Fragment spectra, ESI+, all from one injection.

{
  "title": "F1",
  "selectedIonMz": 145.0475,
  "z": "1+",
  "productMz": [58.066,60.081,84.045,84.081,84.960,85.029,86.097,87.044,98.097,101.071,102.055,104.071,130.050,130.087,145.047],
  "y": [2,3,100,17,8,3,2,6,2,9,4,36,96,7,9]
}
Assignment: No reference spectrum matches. Formula: undetermined. RT 15 s.

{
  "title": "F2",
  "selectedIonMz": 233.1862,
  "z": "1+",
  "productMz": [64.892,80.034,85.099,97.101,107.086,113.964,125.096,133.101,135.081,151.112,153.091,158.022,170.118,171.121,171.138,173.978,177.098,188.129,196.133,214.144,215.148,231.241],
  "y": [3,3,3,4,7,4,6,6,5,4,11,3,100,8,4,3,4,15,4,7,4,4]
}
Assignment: Fragment formulas: 188.129 C9H18NO3+, 170.118 C9H16NO2+, 151.112 C10H15O+, 133.101 C10H13+, 125.096 C8H13O+, 107.086 C8H11+. C11H25N2O3+; most likely C11H21NO3 as [M+NH4]+. No structure assigned. RT 150 s.

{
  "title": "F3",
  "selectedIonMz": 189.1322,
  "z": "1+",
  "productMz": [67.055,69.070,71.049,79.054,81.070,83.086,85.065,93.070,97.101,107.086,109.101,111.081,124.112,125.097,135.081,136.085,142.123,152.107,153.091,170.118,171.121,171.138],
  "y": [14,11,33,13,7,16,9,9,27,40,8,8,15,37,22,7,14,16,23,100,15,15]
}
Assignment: Ion formula probably C9H18NO3+. The selected precursor is its M+1 isotope peak. RT 151 s.

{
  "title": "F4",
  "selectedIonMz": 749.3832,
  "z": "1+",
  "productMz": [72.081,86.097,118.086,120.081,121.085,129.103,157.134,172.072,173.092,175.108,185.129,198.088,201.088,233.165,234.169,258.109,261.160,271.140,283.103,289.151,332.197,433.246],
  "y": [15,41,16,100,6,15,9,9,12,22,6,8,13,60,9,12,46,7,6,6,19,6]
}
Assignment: Main product ions: 261.160 C15H21N2O2+, 233.165 C14H21N2O+, 120.081 C8H10N+, 86.097 C5H12N+. C34H53N8O11+; most likely C34H52N8O11 as [M+H]+. No structure assigned. Class: Polypeptides. RT 159 s.
Candidates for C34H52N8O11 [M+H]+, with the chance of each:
  CC(C)CC(NC(=O)C(N)Cc1ccccc1)C(=O)NC(C)C(=O)NC(CCC(=O)O)C(=O)NCC(=O)NCC(=O)NCC(=O)NC(C(=O)O)C(C)C (in silico): 11%
  not listed: 89%

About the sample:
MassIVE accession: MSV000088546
